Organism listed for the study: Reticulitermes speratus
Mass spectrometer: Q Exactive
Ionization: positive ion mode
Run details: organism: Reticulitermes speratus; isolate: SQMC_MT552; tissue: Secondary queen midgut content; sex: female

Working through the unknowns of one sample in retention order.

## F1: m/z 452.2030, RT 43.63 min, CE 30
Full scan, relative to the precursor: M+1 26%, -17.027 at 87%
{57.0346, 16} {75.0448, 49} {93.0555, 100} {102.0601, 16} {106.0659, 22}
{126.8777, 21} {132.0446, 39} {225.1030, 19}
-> Ion C21H30N3O8+, likely [M+NH4]+ of C21H26N2O8; structure open. A better scan would help confirm this. (p = 0.88).
Peaks:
57.0346 C3H5O+
75.0448 C3H7O2+
93.0555 C3H9O3+
106.0659 C7H8N+
132.0446 C8H6NO+
225.1030 C14H13N2O+
Chance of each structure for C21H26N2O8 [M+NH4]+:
O=C(Nc1ccc(Cc2ccc(NC(=O)OCC(O)CO)cc2)cc1)OCC(O)CO (in silico) (0.17)
O=C(Nc1ccc(Cc2ccc(NC(=O)OC(CO)CO)cc2)cc1)OC(CO)CO (0.05)
other (0.78)

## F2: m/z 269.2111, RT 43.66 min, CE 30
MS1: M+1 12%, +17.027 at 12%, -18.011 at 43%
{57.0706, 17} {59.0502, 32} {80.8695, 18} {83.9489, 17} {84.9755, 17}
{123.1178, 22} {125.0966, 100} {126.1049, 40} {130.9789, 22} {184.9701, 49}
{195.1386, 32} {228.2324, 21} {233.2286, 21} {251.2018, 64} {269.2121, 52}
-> Tentatively 2,2,4-Trimethyl-1,3-pentadienol diisobutyrate, CC(C)C(=O)OCC(C)(C)C(OC(=O)C(C)C)C(C)C (C16H30O4, [M+H-H2O]+). Another ion of the same compound would help confirm this. (p = 0.52).
Peaks:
57.0706 C4H9+
59.0502 C3H7O+
123.1178 C9H15+ loss of C7H14O3
125.0966 C8H13O+ loss of C8H16O2
195.1386 C12H19O2+ loss of C4H10O
251.2018 C16H27O2+ loss of H2O
269.2121 precursor

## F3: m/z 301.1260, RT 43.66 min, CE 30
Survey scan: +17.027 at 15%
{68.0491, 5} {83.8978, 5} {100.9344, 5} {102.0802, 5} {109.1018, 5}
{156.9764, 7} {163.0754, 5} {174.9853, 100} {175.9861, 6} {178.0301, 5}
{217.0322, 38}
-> Formula candidates: C12H22NaO7+, score 0.32; C18H21O2S+, score 0.30. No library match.

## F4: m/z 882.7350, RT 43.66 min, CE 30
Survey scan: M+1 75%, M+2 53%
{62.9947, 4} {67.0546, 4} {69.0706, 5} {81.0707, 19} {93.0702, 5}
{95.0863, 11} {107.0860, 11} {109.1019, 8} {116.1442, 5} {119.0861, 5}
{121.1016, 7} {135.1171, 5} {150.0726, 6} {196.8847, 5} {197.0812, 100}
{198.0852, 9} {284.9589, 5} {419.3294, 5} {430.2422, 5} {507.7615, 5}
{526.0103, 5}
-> Likely Ubiquinol, COc1c(O)c(C)c(CC=C(C)CCC=C(C)CCC=C(C)CCC=C(C)CCC=C(C)CCC=C(C)CCC=C(C)CCC=C(C)CCC=C(C)CCC=C(C)C)c(O)c1OC (C59H92O4, [M+NH4]+). (p = 0.71).
Peaks:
67.0546 C5H7+
69.0706 C5H9+ from *CC=C(C)C
81.0707 C6H9+
93.0702 C7H9+
95.0863 C7H11+
107.0860 C8H11+
109.1019 C8H13+
119.0861 C9H11+
121.1016 C9H13+
135.1171 C10H15+
197.0812 C10H13O4+ from *Cc1c(C)c(O)c(OC)c(OC)c1O
Chance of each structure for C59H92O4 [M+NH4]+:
Ubiquinol, COc1c(O)c(C)c(CC=C(C)CCC=C(C)CCC=C(C)CCC=C(C)CCC=C(C)CCC=C(C)CCC=C(C)CCC=C(C)CCC=C(C)CCC=C(C)C)c(O)c1OC (0.71)
other (0.29)

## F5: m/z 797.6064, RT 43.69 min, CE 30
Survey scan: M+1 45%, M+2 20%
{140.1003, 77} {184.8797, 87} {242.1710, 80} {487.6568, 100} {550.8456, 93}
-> Tentative composition C48H86KO6+. Another ion of the same compound would help confirm this. Much of the strong signal is not assigned to this ion.

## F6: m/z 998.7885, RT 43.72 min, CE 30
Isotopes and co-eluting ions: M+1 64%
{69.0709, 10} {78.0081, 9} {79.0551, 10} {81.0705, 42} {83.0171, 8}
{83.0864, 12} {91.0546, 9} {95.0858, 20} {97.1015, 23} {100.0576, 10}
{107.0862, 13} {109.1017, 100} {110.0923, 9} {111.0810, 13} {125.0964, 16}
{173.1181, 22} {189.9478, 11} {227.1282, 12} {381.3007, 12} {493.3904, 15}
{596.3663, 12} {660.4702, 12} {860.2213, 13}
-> Formula: undetermined. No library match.

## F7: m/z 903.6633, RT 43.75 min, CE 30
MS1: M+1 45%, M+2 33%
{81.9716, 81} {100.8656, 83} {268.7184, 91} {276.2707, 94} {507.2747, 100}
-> Composition C59H92KO4+; not identified further. Another ion of the same compound would help confirm this. Much of the strong signal is not assigned to this ion.

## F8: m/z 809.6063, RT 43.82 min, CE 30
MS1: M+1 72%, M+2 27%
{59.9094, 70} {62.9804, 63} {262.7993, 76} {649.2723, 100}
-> Composition C49H86KO6+; not identified further. Another ion of the same compound would help confirm this. Much of the strong signal is not assigned to this ion.

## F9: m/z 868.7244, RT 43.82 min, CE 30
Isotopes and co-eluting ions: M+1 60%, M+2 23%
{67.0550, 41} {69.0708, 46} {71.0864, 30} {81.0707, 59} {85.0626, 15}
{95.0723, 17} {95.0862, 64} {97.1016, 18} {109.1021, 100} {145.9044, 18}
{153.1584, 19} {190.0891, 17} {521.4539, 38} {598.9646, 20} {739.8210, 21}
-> Formula: undetermined. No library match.

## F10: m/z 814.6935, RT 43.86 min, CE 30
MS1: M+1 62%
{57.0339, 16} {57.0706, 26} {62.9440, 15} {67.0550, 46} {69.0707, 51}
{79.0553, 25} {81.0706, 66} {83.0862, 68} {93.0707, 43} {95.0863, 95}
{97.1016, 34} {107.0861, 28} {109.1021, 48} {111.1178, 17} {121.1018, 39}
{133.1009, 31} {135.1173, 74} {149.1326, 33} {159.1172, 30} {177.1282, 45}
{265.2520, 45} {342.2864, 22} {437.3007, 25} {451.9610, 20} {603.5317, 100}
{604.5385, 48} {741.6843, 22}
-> Formula: undetermined. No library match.

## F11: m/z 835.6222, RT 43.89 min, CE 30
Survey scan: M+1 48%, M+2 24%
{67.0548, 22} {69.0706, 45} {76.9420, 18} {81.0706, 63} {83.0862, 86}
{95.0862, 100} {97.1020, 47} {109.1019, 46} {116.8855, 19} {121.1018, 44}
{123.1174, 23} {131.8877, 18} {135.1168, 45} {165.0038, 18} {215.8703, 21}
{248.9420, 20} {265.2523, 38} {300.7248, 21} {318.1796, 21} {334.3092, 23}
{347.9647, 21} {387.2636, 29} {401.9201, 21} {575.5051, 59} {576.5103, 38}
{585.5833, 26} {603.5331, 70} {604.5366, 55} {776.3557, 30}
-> Formula: undetermined. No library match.

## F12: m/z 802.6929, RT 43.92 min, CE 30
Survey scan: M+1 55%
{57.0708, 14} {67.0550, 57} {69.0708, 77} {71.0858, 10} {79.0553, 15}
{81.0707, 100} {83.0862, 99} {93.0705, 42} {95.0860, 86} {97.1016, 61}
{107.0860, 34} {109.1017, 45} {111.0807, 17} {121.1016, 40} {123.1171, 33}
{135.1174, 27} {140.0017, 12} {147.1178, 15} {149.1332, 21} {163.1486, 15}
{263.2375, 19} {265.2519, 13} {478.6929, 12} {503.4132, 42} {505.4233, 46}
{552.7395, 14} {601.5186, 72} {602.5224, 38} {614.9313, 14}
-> Ion C50H92NO6+, likely [M+NH4]+ of C50H88O6; structure open. (p = 0.90).
Peaks:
57.0708 C4H9+
67.0550 C5H7+
69.0708 C5H9+
71.0858 C5H11+
79.0553 C6H7+
81.0707 C6H9+
83.0862 C6H11+
93.0705 C7H9+
95.0860 C7H11+
97.1016 C7H13+
107.0860 C8H11+
109.1017 C8H13+
111.0807 C7H11O+
121.1016 C9H13+
123.1171 C9H15+
135.1174 C10H15+
147.1178 C11H15+
149.1332 C11H17+
163.1486 C12H19+
263.2375 C18H31O+

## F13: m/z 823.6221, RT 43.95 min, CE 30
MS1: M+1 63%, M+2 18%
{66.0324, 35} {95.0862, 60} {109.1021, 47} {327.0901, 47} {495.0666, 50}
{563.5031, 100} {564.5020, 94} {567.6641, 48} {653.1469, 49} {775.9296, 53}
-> Composition C50H88KO6+; not identified further. Another ion of the same compound would help confirm this.

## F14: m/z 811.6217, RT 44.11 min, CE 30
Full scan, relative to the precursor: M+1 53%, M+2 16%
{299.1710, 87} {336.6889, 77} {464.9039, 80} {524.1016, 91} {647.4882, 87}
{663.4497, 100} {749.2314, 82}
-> Composition C49H88KO6+; not identified further. Another ion of the same compound would help confirm this. Much of the strong signal is not assigned to this ion.

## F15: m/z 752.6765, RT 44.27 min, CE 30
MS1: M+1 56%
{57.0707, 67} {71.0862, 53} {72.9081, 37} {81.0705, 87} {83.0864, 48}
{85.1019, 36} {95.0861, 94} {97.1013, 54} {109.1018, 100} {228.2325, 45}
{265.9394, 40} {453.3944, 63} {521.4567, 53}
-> Tentative composition C46H90NO6+. (p = 0.84).
Peaks:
57.0707 C4H9+
71.0862 C5H11+
81.0705 C6H9+
83.0864 C6H11+
85.1019 C6H13+
95.0861 C7H11+
97.1013 C7H13+
109.1018 C8H13+
228.2325 C14H30NO+
453.3944 C28H53O4+
521.4567 C33H61O4+

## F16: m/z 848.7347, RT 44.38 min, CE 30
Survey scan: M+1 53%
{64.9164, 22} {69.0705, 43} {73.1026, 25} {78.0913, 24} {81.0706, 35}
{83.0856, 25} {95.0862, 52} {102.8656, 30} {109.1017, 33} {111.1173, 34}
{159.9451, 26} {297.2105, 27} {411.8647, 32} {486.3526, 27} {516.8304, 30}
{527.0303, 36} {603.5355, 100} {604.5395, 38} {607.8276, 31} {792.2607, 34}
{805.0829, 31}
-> Formula: undetermined. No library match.
